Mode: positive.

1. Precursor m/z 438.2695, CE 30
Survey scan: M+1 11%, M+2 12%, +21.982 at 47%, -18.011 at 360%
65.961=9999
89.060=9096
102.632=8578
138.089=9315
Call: Ion formula probably C20H40NO9+. This ion alone may not settle the call. Much of the strong signal is not assigned to this ion. Elutes at 1589 s.

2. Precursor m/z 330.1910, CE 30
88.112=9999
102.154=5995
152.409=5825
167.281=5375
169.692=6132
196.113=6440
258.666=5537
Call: Composition C16H28NO6+; not identified further. A better scan would help confirm this. Much of the strong signal is not assigned to this ion. The spectrum may be mixed. Elutes at 1589 s.

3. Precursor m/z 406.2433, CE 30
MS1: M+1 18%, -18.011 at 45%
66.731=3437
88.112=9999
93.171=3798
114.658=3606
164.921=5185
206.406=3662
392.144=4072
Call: Ion formula probably C19H36NO8+. A better scan would help confirm this. Much of the strong signal is not assigned to this ion. Elutes at 1590 s.

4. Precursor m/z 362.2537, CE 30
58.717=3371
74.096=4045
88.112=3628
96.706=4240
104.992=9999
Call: Ion formula probably C18H36NO6+. This ion alone may not settle the call. Much of the strong signal is not assigned to this ion. The spectrum may be mixed. Elutes at 1589 s.

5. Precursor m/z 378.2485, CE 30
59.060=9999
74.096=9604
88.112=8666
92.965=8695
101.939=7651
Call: Ion formula probably C18H36NO7+. This ion alone may not settle the call. Much of the strong signal is not assigned to this ion. The spectrum may be mixed. Elutes at 1589 s.

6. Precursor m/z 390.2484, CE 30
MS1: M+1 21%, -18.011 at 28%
63.914=4714
88.112=7489 C5H14N+
149.023=9999 C8H5O3+
169.086=4577 C9H13O3+
Call: Ion formula probably C19H36NO7+. A better scan would help confirm this. Elutes at 1590 s.

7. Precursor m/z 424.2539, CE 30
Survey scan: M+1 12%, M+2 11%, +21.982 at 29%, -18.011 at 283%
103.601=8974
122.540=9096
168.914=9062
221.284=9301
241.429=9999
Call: Ion formula probably C19H38NO9+. This ion alone may not settle the call. Much of the strong signal is not assigned to this ion. Elutes at 1589 s.

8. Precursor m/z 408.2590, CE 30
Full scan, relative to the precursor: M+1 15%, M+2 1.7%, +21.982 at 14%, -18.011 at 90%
57.033=2135 C3H5O+
59.049=2780 C3H7O+
59.060=2197
71.049=2179 C4H7O+
73.065=2171 C4H9O+
74.097=2756
85.065=1540 C5H9O+
88.112=6293
93.070=1505 C7H9+
95.085=2348 C7H11+
97.065=9999 C6H9O+
99.044=7782 C5H7O2+
101.059=5097 C5H9O2+
111.080=4265 C7H11O+
113.059=6547 C6H9O2+
115.075=4704 C6H11O2+
123.080=3340 C8H11O+
131.070=2046 C6H11O3+
137.096=1774 C9H13O+
157.086=1537 C8H13O3+
164.920=5429
408.260=1876 C19H38NO8+ (precursor)
Call: Ion formula probably C19H38NO8+. Elutes at 1590 s.

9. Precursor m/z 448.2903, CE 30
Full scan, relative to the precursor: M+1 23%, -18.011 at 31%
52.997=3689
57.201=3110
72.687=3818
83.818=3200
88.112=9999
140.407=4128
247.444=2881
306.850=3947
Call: Composition C22H42NO8+; not identified further. A better scan would help confirm this. Much of the strong signal is not assigned to this ion. Elutes at 1588 s.

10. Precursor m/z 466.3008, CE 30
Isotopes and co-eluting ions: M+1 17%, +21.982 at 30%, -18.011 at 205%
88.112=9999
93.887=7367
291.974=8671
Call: Ion formula probably C22H44NO9+. This ion alone may not settle the call. Much of the strong signal is not assigned to this ion. Elutes at 1589 s.

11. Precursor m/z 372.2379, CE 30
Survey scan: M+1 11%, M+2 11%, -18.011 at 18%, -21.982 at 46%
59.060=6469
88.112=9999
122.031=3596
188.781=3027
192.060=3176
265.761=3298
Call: Ion formula probably C19H34NO6+. This ion alone may not settle the call. Much of the strong signal is not assigned to this ion. Elutes at 1589 s.

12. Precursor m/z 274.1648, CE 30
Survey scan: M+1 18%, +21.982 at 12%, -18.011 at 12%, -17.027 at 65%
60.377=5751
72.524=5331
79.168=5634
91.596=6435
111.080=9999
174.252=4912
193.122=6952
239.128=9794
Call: Composition C13H24NO5+; not identified further. Much of the strong signal is not assigned to this ion. Elutes at 1589 s.

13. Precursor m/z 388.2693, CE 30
88.112=9999 C5H14N+
116.684=2032
199.254=1993
228.403=2502
Call: Ion formula probably C20H38NO6+. A better scan would help confirm this. The spectrum may be mixed. Elutes at 1590 s.

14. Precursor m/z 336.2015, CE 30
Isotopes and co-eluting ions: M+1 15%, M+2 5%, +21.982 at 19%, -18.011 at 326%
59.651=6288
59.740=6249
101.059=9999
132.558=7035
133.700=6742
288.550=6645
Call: Composition C15H30NO7+; not identified further. This ion alone may not settle the call. Much of the strong signal is not assigned to this ion. Elutes at 1590 s.

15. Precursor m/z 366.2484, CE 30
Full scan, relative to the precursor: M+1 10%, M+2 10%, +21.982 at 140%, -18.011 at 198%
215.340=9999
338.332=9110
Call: Ion formula probably C17H36NO7+. This ion alone may not settle the call. Much of the strong signal is not assigned to this ion. Elutes at 1589 s.

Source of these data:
Sample origin: Caenorhabditis elegans
Mass spectrometer: Thermo Orbitrap ID-X Tribrid
Medium: NGM plates with OP50, 51 mM NaCl
Time: day 1 adult
Material: whole worms (day 1 adults)
Genotype: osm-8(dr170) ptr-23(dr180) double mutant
Method: positive mode lipidomics, C18
Sample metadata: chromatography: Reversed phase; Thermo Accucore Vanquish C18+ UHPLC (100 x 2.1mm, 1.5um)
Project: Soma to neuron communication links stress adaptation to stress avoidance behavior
